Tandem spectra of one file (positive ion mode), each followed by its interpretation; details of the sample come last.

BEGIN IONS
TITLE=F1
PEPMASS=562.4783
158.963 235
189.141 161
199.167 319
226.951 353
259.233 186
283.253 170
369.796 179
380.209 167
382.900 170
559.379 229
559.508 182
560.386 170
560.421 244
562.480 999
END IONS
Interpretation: Tentative composition C33H65NNaO4+. Another ion of the same compound would help confirm this. Much of the strong signal is not assigned to this ion. Retention time: 583 s.

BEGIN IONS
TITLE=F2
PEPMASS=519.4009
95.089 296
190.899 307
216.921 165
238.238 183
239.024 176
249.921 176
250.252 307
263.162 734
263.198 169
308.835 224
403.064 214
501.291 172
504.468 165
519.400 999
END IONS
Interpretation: Unknown. Retention time: 584 s.

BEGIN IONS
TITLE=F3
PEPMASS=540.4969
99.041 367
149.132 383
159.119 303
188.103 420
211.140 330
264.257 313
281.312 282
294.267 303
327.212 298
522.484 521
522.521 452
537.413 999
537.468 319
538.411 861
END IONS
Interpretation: Tentative composition C33H66NO4+. This scan alone may not settle the call. Much of the strong signal is not assigned to this ion. Retention time: 587 s.

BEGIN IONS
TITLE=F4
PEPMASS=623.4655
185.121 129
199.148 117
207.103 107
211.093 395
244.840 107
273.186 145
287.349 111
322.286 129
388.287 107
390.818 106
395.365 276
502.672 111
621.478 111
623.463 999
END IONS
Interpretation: Tentative composition C38H64NaO5+. Another ion of the same compound would help confirm this. Retention time: 588 s.

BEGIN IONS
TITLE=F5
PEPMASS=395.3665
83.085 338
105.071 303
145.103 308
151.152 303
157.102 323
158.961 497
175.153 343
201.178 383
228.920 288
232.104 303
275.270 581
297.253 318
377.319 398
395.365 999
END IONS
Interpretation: Small ions: 157.102 C12H13+, 83.085 C6H11+. Retention time: 588 s.

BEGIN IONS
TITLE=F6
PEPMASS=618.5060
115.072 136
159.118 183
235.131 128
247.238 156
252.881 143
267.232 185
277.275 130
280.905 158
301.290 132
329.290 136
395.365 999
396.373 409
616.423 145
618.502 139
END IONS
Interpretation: Not annotated. Retention time: 588 s.

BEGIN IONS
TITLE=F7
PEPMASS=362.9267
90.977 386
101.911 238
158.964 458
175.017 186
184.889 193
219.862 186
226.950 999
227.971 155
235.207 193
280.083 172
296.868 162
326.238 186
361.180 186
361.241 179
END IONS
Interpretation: Likely inorganic or metal-containing ion. This scan alone may not settle the call. Confidence 0.78. Retention time: 595 s.

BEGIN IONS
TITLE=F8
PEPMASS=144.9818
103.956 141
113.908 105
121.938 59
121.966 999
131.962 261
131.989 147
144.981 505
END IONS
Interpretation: Likely inorganic or metal-containing ion. Confidence 0.80. Retention time: 595 s.

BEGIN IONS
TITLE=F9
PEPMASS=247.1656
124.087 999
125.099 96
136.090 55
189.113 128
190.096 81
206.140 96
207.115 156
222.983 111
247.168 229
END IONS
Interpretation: Tentative composition C11H23N2O4+. This scan alone may not settle the call. Confidence 0.76. Retention time: 595 s.

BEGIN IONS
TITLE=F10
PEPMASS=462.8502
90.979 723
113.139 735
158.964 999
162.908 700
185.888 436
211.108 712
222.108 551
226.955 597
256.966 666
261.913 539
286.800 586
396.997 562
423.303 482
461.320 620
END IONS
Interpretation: Likely inorganic or metal-containing ion. Confidence 0.65. Retention time: 595 s.

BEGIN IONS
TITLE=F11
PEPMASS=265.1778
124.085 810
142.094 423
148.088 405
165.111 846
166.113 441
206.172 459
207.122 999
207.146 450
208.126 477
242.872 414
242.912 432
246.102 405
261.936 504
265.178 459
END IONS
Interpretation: Tentative composition C12H21N6O+. Another ion of the same compound would help confirm this. Much of the strong signal is not assigned to this ion. Retention time: 597 s.

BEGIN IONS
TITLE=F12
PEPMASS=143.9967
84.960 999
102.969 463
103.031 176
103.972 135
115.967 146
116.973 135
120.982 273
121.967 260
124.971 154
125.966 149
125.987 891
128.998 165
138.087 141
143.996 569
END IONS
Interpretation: Likely inorganic or metal-containing ion. Confidence 0.65. Retention time: 598 s.

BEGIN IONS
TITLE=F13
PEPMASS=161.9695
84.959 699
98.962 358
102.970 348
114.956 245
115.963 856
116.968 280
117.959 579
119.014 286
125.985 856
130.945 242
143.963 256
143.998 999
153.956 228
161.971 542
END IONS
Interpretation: Likely inorganic or metal-containing ion. Confidence 0.65. Retention time: 598 s.

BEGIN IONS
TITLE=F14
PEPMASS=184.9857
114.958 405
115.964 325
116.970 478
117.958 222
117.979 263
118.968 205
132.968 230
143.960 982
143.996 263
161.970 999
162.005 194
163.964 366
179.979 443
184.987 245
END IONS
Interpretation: Likely inorganic or metal-containing ion. Confidence 0.65. Retention time: 599 s.

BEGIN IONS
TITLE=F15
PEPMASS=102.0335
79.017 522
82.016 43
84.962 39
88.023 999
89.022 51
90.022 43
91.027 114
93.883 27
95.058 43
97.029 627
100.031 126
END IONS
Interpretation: Unassigned. Retention time: 599 s.

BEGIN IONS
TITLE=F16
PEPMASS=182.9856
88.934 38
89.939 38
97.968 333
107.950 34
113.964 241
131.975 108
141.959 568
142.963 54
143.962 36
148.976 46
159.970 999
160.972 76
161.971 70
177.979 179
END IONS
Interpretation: Likely inorganic or metal-containing ion. Confidence 0.80. Retention time: 600 s.

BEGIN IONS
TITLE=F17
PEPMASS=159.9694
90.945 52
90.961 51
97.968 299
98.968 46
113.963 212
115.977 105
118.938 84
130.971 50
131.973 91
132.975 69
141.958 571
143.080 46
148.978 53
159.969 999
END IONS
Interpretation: Likely inorganic or metal-containing ion. Confidence 0.80. Retention time: 600 s.

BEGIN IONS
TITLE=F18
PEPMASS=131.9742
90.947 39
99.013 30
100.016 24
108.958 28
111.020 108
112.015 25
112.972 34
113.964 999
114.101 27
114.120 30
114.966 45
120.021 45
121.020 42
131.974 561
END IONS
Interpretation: Likely inorganic or metal-containing ion. Confidence 0.80. Retention time: 601 s.

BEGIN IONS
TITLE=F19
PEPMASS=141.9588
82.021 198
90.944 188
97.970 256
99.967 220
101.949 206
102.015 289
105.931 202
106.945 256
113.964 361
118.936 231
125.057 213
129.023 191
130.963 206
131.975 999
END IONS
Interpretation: Likely inorganic or metal-containing ion. Confidence 0.65. Retention time: 601 s.

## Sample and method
Sample origin: Homo sapiens
Acquired on: maXis
Run details: method: C18 reverse phase, ESI positive, maXis; clinical group: psoriasis; material: skin swab; extract: ethanol-water (1:1)
Data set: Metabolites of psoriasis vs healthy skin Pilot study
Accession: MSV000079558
